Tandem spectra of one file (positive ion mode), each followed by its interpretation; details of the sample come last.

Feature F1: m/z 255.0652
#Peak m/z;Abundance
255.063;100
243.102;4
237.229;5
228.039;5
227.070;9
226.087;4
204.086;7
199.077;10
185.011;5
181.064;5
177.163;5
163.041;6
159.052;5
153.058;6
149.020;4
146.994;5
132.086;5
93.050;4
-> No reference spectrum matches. No formula scored well. Mass differences fit CO to 227.070, C2H2O3 to 181.064. Elutes at 4.9 min.

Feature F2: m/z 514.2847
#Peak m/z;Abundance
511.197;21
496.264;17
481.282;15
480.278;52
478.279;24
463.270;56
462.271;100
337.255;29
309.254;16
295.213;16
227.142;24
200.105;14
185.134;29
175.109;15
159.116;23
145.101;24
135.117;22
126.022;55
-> Composition C26H44NO7S+; not identified further. A better scan would help confirm this. Elutes at 4.9 min.

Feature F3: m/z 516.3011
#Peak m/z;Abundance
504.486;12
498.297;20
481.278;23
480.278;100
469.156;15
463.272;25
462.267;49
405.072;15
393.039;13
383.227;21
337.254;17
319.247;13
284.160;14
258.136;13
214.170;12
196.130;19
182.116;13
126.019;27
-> C26H46NO7S+; most likely C26H45NO7S as [M+H]+. No structure assigned. (p = 0.75). Elutes at 4.8 min.
Peak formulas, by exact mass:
- 480.278 C26H42NO5S+ loss of 2 H2O
- 463.272 C23H43O7S+ loss of C3H3N
- 462.267 C26H40NO4S+ loss of 3 H2O
- 383.227 C21H35O4S+ loss of C5H11NO3
- 126.019 C5H4NO3+
Structure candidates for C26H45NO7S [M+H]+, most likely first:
- taurohyocholic acid, CC(CCC(=O)NCCS(=O)(=O)O)C1CCC2C3C(O)C(O)C4CC(O)CCC4(C)C3CCC12C, p=0.15
- CC(CCC(=O)NCCS(=O)(=O)O)C1CCC2C3(O)CCC4CC(O)CCC4(C)C3CC(O)C12C, p=0.05
- something else, p=0.80

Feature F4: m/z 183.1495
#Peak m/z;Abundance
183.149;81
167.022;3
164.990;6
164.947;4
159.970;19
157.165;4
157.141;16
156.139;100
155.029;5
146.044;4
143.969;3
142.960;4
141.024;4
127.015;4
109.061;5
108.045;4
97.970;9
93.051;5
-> C10H19N2O+; most likely C10H18N2O as [M+H]+. No structure assigned. A better scan would help confirm this. (p = 0.91). Elutes at 4.6 min.
Peak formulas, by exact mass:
- 183.149 C10H19N2O+ (precursor)
- 156.139 C9H18NO+ loss of HCN

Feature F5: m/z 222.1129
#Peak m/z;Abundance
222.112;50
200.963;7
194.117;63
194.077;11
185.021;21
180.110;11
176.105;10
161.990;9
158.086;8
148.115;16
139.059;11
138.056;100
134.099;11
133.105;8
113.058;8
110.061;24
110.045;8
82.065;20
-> C12H16NO3+; most likely C12H15NO3 as [M+H]+. No structure assigned. Elutes at 4.8 min.

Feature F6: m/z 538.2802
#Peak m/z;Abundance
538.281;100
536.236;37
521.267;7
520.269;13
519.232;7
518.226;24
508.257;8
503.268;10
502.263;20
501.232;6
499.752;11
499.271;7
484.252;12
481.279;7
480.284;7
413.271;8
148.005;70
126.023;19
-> C26H45NNaO7S+; most likely C26H45NO7S as [M+Na]+. No structure assigned. Class: Steroids and steroid derivatives. (p = 0.95). Elutes at 5.1 min.
Peak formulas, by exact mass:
- 538.281 C26H45NNaO7S+ (precursor)
- 520.269 C26H43NNaO6S+ loss of H2O
- 148.005 C2H7NNaO3S+
- 126.023 C2H8NO3S+
Structure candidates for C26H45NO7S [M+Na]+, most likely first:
- taurohyocholic acid, CC(CCC(=O)NCCS(=O)(=O)O)C1CCC2C3C(O)C(O)C4CC(O)CCC4(C)C3CCC12C, p=0.30
- CC(CCC(=O)NCCS(=O)(=O)O)C1CCC2C3C(O)CC4CC(O)CCC4(C)C3C(O)CC12C, p=0.04
- CC(CCC(=O)NCCS(=O)(=O)O)C1CCC2C3CC(O)C4CC(O)CCC4(C)C3CC(O)C12C, p=0.04
- something else, p=0.62

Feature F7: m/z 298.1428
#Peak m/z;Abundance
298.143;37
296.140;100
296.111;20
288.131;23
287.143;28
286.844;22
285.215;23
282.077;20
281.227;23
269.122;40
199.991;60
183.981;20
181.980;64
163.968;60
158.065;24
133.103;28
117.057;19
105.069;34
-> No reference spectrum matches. No formula scored well. Low-mass fragments fit 105.069 C8H9+. Elutes at 5.1 min.

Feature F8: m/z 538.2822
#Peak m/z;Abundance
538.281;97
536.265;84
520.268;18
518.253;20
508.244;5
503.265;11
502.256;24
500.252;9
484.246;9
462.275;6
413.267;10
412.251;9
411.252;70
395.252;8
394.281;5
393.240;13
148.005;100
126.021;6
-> Likely Taurocholic acid, CC(CCC(=O)NCCS(=O)(=O)O)C1CCC2C3C(O)CC4CC(O)CCC4(C)C3CC(O)C12C or a close isomer (C26H45NO7S, [M+Na]+). Class: Steroids and steroid derivatives. (p = 0.75). Elutes at 5.2 min.
Peak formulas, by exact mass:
- 538.281 C26H45NNaO7S+ (precursor)
- 520.268 C26H43NNaO6S+ loss of H2O
- 413.267 C24H38NaO4+ loss of C2H7NO3S
- 394.281 C19H40NO7+ loss of C7H5NaS
- 148.005 C2H7NNaO3S+
- 126.021 C2H8NO3S+
Structure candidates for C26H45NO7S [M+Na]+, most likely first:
- taurohyocholic acid, CC(CCC(=O)NCCS(=O)(=O)O)C1CCC2C3C(O)C(O)C4CC(O)CCC4(C)C3CCC12C, p=0.16
- Taurocholic acid, CC(CCC(=O)NCCS(=O)(=O)O)C1CCC2C3C(O)CC4CC(O)CCC4(C)C3CC(O)C12C, p=0.12
- CC(CCC(=O)NCCS(=O)(=O)O)C1CCC2C3CC(O)C4CC(O)CCC4(C)C3CC(O)C12C, p=0.04
- CC(CCC(=O)NCCS(=O)(=O)O)C1CCC2C3C(O)CC4CC(O)CCC4(C)C3C(O)CC12C, p=0.03
- something else, p=0.65

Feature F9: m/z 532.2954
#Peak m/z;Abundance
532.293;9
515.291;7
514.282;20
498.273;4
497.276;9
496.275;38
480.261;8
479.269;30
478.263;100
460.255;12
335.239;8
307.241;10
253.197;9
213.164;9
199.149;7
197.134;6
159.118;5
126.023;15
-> [M+H]+ of C26H45NO8S; a weak lead is CC(CC(O)C(=O)NCCS(=O)(=O)O)C1CCC2C3C(O)CC4CC(O)CCC4(C)C3CC(O)C12C or something close to it. Class: Steroids and steroid derivatives. (p = 0.51). Elutes at 5.2 min.
Peak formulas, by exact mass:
- 532.293 C26H46NO8S+ (precursor)
- 514.282 C26H44NO7S+ loss of H2O
- 496.275 C26H42NO6S+ loss of 2 H2O
- 480.261 C22H42NO8S+ loss of C4H4
- 479.269 C23H43O8S+ loss of C3H3N
- 478.263 C26H40NO5S+ loss of 3 H2O
- 460.255 C26H38NO4S+ loss of H8O4
- 307.241 C23H31+
- 253.197 C16H29S+
- 213.164 C16H21+
- 199.149 C15H19+
- 159.118 C12H15+
- 126.023 C2H8NO3S+
Structure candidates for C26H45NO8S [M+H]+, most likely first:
- CC(CC(O)C(=O)NCCS(=O)(=O)O)C1CCC2C3C(O)CC4CC(O)CCC4(C)C3CC(O)C12C, p=0.20
- CC(CC(O)C(=O)NCCS(=O)(=O)O)C1CC(O)C2C3C(O)CC4CC(O)CCC4(C)C3CCC12C, p=0.03
- something else, p=0.77

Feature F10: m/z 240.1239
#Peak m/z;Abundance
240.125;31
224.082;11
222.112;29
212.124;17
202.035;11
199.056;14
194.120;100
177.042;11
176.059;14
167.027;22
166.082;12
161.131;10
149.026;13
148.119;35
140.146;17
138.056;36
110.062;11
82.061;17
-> Tentative composition C12H18NO4+. Elutes at 4.9 min.

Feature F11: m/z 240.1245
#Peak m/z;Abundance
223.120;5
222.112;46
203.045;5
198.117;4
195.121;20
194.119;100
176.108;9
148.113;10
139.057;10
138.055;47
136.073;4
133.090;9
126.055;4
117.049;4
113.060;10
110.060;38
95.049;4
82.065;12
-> C12H18NO4+; most likely C12H17NO4 as [M+H]+. No structure assigned. (p = 0.95). Elutes at 4.8 min.
Peak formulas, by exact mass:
- 222.112 C12H16NO3+ loss of H2O
- 176.108 C11H14NO+ loss of CH2O2 + H2O
- 148.113 C10H14N+ loss of C2H4O4
- 138.055 C7H8NO2+ loss of C5H10O2
- 126.055 C6H8NO2+ loss of C6H10O2
- 113.060 C6H9O2+ loss of C6H9NO2
- 110.060 C6H8NO+ loss of C6H10O3
- 95.049 C6H7O+ loss of C6H11NO3
- 82.065 C5H8N+ loss of C7H10O4

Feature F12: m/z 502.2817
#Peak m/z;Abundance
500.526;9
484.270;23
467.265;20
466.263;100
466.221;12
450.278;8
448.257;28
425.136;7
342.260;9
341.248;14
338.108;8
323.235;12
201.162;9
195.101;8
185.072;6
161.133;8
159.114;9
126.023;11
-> Tentative composition C28H40NO7+. Elutes at 4.6 min.

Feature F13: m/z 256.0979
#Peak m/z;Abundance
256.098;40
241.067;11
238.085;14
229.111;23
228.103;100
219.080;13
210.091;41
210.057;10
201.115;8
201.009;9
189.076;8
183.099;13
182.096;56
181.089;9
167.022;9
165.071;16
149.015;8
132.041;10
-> C15H14NO3+; most likely C15H13NO3 as [M+H]+. No structure assigned. (p = 0.81). Elutes at 5.0 min.
Peak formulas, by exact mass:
- 256.098 C15H14NO3+ (precursor)
- 238.085 C15H12NO2+ loss of H2O
- 228.103 C14H14NO2+ loss of CO
- 210.091 C14H12NO+ loss of CH2O2
- 182.096 C13H12N+ loss of C2H2O3
- 165.071 C13H9+ loss of C2H5NO3

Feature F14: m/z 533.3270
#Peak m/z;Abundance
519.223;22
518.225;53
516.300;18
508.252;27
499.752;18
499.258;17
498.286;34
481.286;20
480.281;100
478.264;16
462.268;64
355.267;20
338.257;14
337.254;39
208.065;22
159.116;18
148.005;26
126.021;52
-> [M+NH4]+ of C26H45NO7S; a weak lead is taurohyocholic acid, CC(CCC(=O)NCCS(=O)(=O)O)C1CCC2C3C(O)C(O)C4CC(O)CCC4(C)C3CCC12C or something close to it. Class: Steroids and steroid derivatives. (p = 0.55). Elutes at 5.1 min.
Peak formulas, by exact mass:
- 516.300 C26H46NO7S+ loss of NH3
- 498.286 C26H44NO6S+ loss of H2O + NH3
- 480.281 C26H42NO5S+ loss of 2 H2O + NH3
- 462.268 C26H40NO4S+ loss of H9NO3
- 355.267 C21H39O2S+ loss of C5H10N2O5
- 208.065 C7H14NO4S+
- 159.116 C12H15+
Structure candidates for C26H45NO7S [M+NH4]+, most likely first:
- taurohyocholic acid, CC(CCC(=O)NCCS(=O)(=O)O)C1CCC2C3C(O)C(O)C4CC(O)CCC4(C)C3CCC12C, p=0.12
- something else, p=0.88

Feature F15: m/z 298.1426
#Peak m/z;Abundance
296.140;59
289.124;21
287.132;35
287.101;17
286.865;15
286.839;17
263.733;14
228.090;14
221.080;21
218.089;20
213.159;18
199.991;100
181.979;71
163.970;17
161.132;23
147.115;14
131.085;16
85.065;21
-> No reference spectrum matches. No formula scored well. Low-mass fragments fit 161.132 C12H17+, 131.085 C10H11+. Elutes at 5.1 min.

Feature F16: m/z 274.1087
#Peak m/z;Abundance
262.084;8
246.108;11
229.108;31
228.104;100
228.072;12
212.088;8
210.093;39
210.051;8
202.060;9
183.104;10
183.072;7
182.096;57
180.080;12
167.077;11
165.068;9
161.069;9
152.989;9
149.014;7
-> C15H16NO4+; most likely C15H15NO4 as [M+H]+. No structure assigned. Elutes at 5.0 min.

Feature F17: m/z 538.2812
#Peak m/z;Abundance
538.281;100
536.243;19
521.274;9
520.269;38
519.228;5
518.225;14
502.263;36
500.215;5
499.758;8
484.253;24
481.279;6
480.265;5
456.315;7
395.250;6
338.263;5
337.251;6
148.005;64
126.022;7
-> C26H45NNaO7S+; most likely C26H45NO7S as [M+Na]+. No structure assigned. (p = 0.94). Elutes at 5.0 min.
Peak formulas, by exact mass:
- 538.281 C26H45NNaO7S+ (precursor)
- 520.269 C26H43NNaO6S+ loss of H2O
- 395.250 C22H37NO3S+•
- 148.005 C2H7NNaO3S+
- 126.022 C2H8NO3S+
Structure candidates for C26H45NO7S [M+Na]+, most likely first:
- taurohyocholic acid, CC(CCC(=O)NCCS(=O)(=O)O)C1CCC2C3C(O)C(O)C4CC(O)CCC4(C)C3CCC12C, p=0.30
- CC(CCC(=O)NCCS(=O)(=O)O)C1CCC2C3C(O)CC4CC(O)CCC4(C)C3C(O)CC12C, p=0.04
- CC(CCC(=O)NCCS(=O)(=O)O)C1CCC2C3CC(O)C4CC(O)CCC4(C)C3CC(O)C12C, p=0.04
- something else, p=0.62

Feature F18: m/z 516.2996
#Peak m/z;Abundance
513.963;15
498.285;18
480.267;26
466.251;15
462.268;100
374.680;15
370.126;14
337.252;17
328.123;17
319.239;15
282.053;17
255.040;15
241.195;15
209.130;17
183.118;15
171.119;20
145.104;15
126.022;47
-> Composition C26H46NO7S+; not identified further. Elutes at 4.7 min.

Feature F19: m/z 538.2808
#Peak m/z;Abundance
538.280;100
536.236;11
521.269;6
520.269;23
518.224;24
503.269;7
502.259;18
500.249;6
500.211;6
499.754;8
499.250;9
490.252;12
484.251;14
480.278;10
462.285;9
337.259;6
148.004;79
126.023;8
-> C26H45NNaO7S+; most likely C26H45NO7S as [M+Na]+. No structure assigned. Class: Steroids and steroid derivatives. (p = 0.93). Elutes at 5.0 min.
Peak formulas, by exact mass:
- 538.280 C26H45NNaO7S+ (precursor)
- 520.269 C26H43NNaO6S+ loss of H2O
- 337.259 C17H37O6+
- 126.023 C2H8NO3S+
Structure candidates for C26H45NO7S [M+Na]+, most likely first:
- taurohyocholic acid, CC(CCC(=O)NCCS(=O)(=O)O)C1CCC2C3C(O)C(O)C4CC(O)CCC4(C)C3CCC12C, p=0.30
- CC(CCC(=O)NCCS(=O)(=O)O)C1CCC2C3C(O)CC4CC(O)CCC4(C)C3C(O)CC12C, p=0.04
- CC(CCC(=O)NCCS(=O)(=O)O)C1CCC2C3CC(O)C4CC(O)CCC4(C)C3CC(O)C12C, p=0.04
- something else, p=0.62

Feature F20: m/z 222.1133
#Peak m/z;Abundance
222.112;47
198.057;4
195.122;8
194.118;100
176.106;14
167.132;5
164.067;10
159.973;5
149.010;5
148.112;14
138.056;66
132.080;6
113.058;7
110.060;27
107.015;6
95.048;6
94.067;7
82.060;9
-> C12H16NO3+; most likely C12H15NO3 as [M+H]+. No structure assigned. (p = 0.73). Elutes at 4.8 min.
Peak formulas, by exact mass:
- 222.112 C12H16NO3+ (precursor)
- 194.118 C11H16NO2+ loss of CO
- 176.106 C11H14NO+ loss of CH2O2
- 148.112 C10H14N+ loss of C2H2O3
- 138.056 C7H8NO2+ loss of C5H8O
- 132.080 C9H10N+ loss of C3H6O3
- 110.060 C6H8NO+ loss of C6H8O2
- 95.048 C6H7O+ loss of C6H9NO2
Structure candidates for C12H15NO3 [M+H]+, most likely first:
- CCC(C)C1C(=O)OCc2ccc(C=O)n21, p=0.35
- Cc1ccc(C=O)n1C1C(=O)OC(C)C1C (in silico), p=0.03
- something else, p=0.62

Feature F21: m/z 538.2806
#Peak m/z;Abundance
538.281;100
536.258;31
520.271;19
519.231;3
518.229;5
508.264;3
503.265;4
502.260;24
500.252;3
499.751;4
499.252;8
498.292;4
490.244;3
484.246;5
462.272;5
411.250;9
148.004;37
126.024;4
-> C26H45NNaO7S+; most likely C26H45NO7S as [M+Na]+. No structure assigned. Class: Steroids and steroid derivatives. (p = 0.80). Elutes at 5.2 min.
Peak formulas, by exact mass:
- 538.281 C26H45NNaO7S+ (precursor)
- 520.271 C26H43NNaO6S+ loss of H2O
- 498.292 C26H44NO6S+ loss of HNaO
- 148.004 C2H7NNaO3S+

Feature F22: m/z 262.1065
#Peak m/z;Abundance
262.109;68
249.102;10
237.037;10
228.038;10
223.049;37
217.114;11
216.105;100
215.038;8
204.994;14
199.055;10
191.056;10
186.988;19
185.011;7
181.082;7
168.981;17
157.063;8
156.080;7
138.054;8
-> Tentative composition C14H16NO4+. A better scan would help confirm this. Elutes at 4.7 min.

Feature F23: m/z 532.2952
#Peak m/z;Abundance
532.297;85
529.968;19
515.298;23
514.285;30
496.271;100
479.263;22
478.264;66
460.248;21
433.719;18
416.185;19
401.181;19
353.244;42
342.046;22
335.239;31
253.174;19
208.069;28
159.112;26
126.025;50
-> Composition C26H46NO8S+; not identified further. Elutes at 4.7 min.

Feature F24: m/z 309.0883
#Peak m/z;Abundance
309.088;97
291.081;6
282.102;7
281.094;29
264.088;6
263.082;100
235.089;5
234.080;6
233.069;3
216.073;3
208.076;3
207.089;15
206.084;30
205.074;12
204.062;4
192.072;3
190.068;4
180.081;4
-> [M+H]+ of C17H12N2O4; a weak lead is Flazin, O=C(O)c1cc2c([nH]c3ccccc32)c(-c2ccc(CO)o2)n1 or something close to it. Class: Harmala alkaloids. (p = 0.52). Elutes at 5.1 min.
Peak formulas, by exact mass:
- 309.088 C17H13N2O4+ (precursor)
- 281.094 C16H13N2O3+ loss of CO
- 263.082 C16H11N2O2+ loss of CH2O2
- 206.084 C14H10N2+•
- 180.081 C13H10N+ loss of C4H3NO4
Structure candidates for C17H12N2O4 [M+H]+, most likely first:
- Flazin, O=C(O)c1cc2c([nH]c3ccccc32)c(-c2ccc(CO)o2)n1, p=0.49
- something else, p=0.51

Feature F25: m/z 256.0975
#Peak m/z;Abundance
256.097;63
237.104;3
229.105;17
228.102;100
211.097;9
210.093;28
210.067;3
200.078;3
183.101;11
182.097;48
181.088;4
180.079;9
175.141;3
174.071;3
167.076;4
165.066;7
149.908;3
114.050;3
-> Tentative composition C15H14NO3+. (p = 0.77). Elutes at 5.0 min.
Peak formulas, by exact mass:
- 256.097 C15H14NO3+ (precursor)
- 228.102 C14H14NO2+ loss of CO
- 182.097 C13H12N+ loss of C2H2O3

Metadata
Organism or sample type: Mus musculus
Acquired on: maXis
Title: CalTech murine model autism study 2nd set
